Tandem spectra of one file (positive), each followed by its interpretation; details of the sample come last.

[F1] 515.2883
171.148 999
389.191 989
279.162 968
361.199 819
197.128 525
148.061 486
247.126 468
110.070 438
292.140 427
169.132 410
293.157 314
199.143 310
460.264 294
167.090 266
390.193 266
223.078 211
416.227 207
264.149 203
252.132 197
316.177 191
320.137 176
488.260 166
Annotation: No annotation. Retention time: 190 s.

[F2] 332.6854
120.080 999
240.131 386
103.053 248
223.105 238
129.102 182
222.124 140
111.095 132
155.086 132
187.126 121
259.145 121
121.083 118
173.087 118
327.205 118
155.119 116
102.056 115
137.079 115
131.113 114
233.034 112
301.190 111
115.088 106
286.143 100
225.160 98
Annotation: Low-mass fragments fit 120.080 C8H10N+, 102.056 C4H8NO2+. Often a marker: 120.080 (phenylalanine immonium); isomers are possible. Retention time: 171 s.

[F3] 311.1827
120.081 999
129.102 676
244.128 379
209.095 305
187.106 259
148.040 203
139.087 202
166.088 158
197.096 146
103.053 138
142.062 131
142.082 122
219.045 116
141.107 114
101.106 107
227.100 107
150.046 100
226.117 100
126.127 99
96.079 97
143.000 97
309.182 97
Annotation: Low-mass fragments fit 139.087 C7H11N2O+, 129.102 C6H13N2O+, 126.127 C8H16N+, 120.081 C8H10N+. Often a marker: 120.081 (phenylalanine immonium); isomers are possible. Retention time: 214 s.

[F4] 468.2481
177.054 999 C10H9O3+
147.043 859 C9H7O2+
292.198 526
234.112 503 C13H16NO3+
204.099 395
322.210 390 C17H28N3O3+
468.247 334 C26H34N3O5+ precursor
145.027 273 C9H5O2+
120.081 242 C8H10N+
136.075 194 C8H10NO+
205.102 193
119.050 182 C8H7O+
275.174 180 C16H23N2O2+
305.181 156
178.054 134
253.164 130
293.201 128
293.032 124
358.204 123 C24H26N2O+•
227.099 115
274.192 113
221.132 110 C17H17+
Annotation: [M+H]+ of C26H33N3O5; a weak lead is COc1cc(C=CC(=O)NCCCCNCCCNC(=O)C=Cc2ccc(O)cc2)ccc1O or something close to it. (p = 0.52). Retention time: 240 s.
Structure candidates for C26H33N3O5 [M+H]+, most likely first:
COc1cc(C=CC(=O)NCCCCNCCCNC(=O)C=Cc2ccc(O)cc2)ccc1O 6%
COc1cc(C=CC(=O)NCCCNCCCCNC(=O)C=Cc2ccc(O)cc2)ccc1O 5%
COc1cc(C=CC(=O)N(CCCCN)CCCNC(=O)C=Cc2ccc(O)cc2)ccc1O 4%
COc1cc(C=CC(=O)N(CCCN)CCCCNC(=O)C=Cc2ccc(O)cc2)ccc1O 4%
COc1cc(C=CC(=O)NCCCN(CCCCN)C(=O)C=Cc2ccc(O)cc2)ccc1O 3%
none of these 78%

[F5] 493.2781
493.277 999 C28H37N4O4+ precursor
265.085 519 C17H13O3+
251.069 184 C16H11O3+
155.117 178 C8H15N2O+
136.076 160 C8H10NO+
119.050 156
450.239 124 C26H32N3O4+
266.085 110
464.250 109 C27H34N3O4+
129.103 105 C6H13N2O+
465.257 98
419.187 90
156.115 84
100.073 82
110.073 78
393.214 69 C24H29N2O3+
229.199 67
249.155 64 C9H21N4O4+
112.092 63
250.124 63
253.084 62 C16H13O3+
231.062 61 C11H9N3O3+•
Annotation: [M+H]+ of C28H36N4O4; a weak lead is O=C1C2c3cc(ccc3OC2c2ccc(O)cc2)C2CC(O)=NCCCN1CCCCNCCCN2 or something close to it. This scan alone may not settle the call. (p = 0.51). Retention time: 198 s.
Structure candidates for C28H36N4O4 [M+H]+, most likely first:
O=C1C2c3cc(ccc3OC2c2ccc(O)cc2)C2CC(O)=NCCCN1CCCCNCCCN2 28%
O=C1CC2NCCCNCCCCN(CCCN1)C(=O)C=Cc1ccc(O)c(c1)Oc1ccc2cc1 10%
O=C1CC2NCCCNCCCCN(CCCN1)C(=O)C1c3c(cccc32)OC1c1ccc(O)cc1 9%
O=C1CC2NCCCCNCCCN(CCCN1)C(=O)C1c3cc2ccc3OC1c1ccc(O)cc1 5%
none of these 48%

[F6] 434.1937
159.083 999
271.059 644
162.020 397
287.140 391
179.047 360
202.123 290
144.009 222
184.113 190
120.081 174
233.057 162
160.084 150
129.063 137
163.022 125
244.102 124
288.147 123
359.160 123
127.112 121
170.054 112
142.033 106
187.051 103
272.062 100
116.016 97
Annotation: Mass differences fit C2H5NO2 to 359.160. Low-mass fragments fit 120.081 C8H10N+. Often a marker: 120.081 (phenylalanine immonium); isomers are possible. Retention time: 259 s.

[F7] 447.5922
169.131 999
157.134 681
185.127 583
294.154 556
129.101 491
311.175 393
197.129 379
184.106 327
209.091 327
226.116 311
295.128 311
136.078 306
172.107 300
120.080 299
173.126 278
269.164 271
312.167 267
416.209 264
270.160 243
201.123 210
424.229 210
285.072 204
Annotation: Low-mass fragments fit 157.134 C8H17N2O+, 120.080 C8H10N+. Often a marker: 120.080 (phenylalanine immonium); isomers are possible. Retention time: 228 s.

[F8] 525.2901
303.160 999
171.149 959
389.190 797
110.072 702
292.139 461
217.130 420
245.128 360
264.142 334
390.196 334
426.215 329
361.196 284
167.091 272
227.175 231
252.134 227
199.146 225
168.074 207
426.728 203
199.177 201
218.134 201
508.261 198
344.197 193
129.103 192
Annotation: Tentative formulas, best first: C25H41N4O8+ (85% of fragment height). Mass differences fit NH3 to 508.261. Retention time: 219 s.

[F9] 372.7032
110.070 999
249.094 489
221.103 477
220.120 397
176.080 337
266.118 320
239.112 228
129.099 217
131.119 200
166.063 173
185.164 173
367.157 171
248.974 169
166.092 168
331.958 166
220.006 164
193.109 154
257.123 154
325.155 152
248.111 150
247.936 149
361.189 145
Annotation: Low-mass fragments fit 110.070 C5H8N3+. Often a marker: 110.070 (histidine immonium); isomers are possible. Retention time: 174 s.

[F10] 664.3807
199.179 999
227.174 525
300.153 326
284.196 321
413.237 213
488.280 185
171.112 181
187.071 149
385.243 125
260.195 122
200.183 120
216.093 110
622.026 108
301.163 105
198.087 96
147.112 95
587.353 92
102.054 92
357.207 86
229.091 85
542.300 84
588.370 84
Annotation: Low-mass fragments fit 147.112 C6H15N2O2+, 102.054 C4H8NO2+. Retention time: 273 s.

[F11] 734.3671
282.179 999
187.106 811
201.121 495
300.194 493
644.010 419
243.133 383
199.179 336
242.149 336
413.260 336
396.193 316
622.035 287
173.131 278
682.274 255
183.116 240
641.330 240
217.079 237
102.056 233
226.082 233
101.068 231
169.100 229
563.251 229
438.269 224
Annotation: Low-mass fragments fit 102.056 C4H8NO2+. Retention time: 290 s.

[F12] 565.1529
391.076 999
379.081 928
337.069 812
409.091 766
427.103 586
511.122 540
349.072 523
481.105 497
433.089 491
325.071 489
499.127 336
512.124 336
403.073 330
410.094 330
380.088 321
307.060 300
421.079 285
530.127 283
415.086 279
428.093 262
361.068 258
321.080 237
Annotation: Ion formula C26H29O14+; adduct and structure open. Some main peaks are unassigned, so the spectrum may be mixed. Retention time: 204 s.

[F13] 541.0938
293.041 999 C15H10NaO5+
541.092 309 C24H22NaO13+ precursor
294.044 304
271.057 238
455.092 195 C21H20NaO10+
456.101 145
136.075 141
301.106 107 C17H17O5+
272.063 103
497.101 103 C23H22NaO11+
465.722 96
110.071 85
181.097 85
129.102 80
295.045 78
199.066 77
309.010 76
217.133 71
363.043 71
394.182 69
155.082 62
224.064 61
Annotation: Likely formula C24H22O13 ([M+Na]+, ion C24H22NaO13+). (p = 0.72). Retention time: 275 s.
Structure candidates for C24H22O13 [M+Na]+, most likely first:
O=C(O)CC(=O)OCC1OC(Oc2cc(O)c3c(=O)cc(-c4ccc(O)cc4)oc3c2)C(O)C(O)C1O 10%
O=C(O)CC(=O)OCC1OC(Oc2cc(O)c3c(=O)c(-c4ccccc4O)coc3c2)C(O)C(O)C1O 5%
Malonylgenistin, O=C(O)CC(=O)OCC1OC(Oc2cc(O)c3c(=O)c(-c4ccc(O)cc4)coc3c2)C(O)C(O)C1O 4%
none of these 81%

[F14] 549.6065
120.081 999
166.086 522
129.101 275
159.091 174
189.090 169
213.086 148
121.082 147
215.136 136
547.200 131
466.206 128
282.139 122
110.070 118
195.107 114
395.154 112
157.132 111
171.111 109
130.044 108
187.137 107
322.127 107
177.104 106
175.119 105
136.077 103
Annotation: Low-mass fragments fit 120.081 C8H10N+. Often a marker: 120.081 (phenylalanine immonium); isomers are possible. Retention time: 217 s.

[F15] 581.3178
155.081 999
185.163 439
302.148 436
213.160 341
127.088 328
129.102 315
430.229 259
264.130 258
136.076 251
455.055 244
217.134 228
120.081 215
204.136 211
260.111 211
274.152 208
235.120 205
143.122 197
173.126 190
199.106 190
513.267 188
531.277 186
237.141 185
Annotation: Low-mass fragments fit 136.076 C8H10NO+, 120.081 C8H10N+. Often a marker: 136.076 (tyrosine immonium), 120.081 (phenylalanine immonium); isomers are possible. Retention time: 245 s.

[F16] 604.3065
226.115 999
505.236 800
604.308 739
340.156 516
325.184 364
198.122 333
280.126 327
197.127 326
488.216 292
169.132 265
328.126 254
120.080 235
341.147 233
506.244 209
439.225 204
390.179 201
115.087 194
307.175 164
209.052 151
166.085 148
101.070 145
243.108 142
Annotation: Low-mass fragments fit 120.080 C8H10N+, 115.087 C5H11N2O+, 101.070 C4H9N2O+. Often a marker: 120.080 (phenylalanine immonium); isomers are possible. Retention time: 177 s.

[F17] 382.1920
120.080 999 C8H10N+
110.070 642
235.116 579 C10H19O6+
166.059 561 C5H9N3NaO2+
136.074 442 C6H11NNaO+
121.086 334
129.101 324 C6H13N2O+
254.157 189
219.150 184
286.150 176
222.007 173
223.104 168 C9H16N2NaO3+
228.114 168
253.158 161
156.072 157
273.142 157
207.124 153 C12H17NO2+•
313.203 152
340.142 149
301.124 137
261.103 136
103.053 128
Annotation: Ion formula probably C16H29N3NaO6+. This ion alone may not settle the call. (p = 0.50). Retention time: 186 s.

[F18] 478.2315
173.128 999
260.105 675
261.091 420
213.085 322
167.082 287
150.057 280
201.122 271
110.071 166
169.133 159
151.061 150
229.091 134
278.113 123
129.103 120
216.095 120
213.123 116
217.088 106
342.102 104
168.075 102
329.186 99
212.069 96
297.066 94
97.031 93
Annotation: Low-mass fragments fit 129.103 C6H13N2O+. Retention time: 182 s.

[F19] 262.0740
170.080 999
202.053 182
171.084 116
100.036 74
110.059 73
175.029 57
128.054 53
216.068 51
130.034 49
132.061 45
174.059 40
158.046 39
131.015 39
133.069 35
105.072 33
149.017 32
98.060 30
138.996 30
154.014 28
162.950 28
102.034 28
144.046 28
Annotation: Tentative formulas, best first: C10H16NO5S+ (73% of fragment height). Mass differences fit C2H4O2 to 202.053. Retention time: 243 s.

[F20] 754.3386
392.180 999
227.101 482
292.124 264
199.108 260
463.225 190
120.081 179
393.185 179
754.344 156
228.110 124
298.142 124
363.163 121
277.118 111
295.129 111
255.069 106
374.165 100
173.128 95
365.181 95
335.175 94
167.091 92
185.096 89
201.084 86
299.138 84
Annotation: Low-mass fragments fit 120.081 C8H10N+. Often a marker: 120.081 (phenylalanine immonium); isomers are possible. Retention time: 267 s.

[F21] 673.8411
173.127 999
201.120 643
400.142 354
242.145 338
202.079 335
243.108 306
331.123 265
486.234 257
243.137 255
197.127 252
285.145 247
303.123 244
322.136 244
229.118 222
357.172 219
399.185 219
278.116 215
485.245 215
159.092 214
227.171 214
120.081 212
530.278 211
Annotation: Low-mass fragments fit 120.081 C8H10N+. Often a marker: 120.081 (phenylalanine immonium); isomers are possible. Retention time: 278 s.

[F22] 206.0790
103.054 999 C8H7+
131.048 843 C9H7O+
132.051 181
104.057 133
133.064 60 C9H9O+
82.023 55
123.986 44
131.001 44
102.045 44
123.969 44
144.956 40
147.041 40
201.048 39
97.977 37
158.923 37
186.131 36
134.109 32
142.064 32
163.965 32
59.954 29
105.058 29
166.016 28
Annotation: Ion formula probably C11H12NO3+. The call may need more than this one scan. (p = 0.55). Retention time: 236 s.

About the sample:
Organism: Mus musculus
MS platform: maXis
Preparation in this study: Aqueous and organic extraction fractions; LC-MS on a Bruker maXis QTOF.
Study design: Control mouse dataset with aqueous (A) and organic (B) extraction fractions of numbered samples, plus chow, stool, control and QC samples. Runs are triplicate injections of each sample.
Sample metadata: extract: aqueous
Data set: Mouse dataset
Tags: Mouse
MassIVE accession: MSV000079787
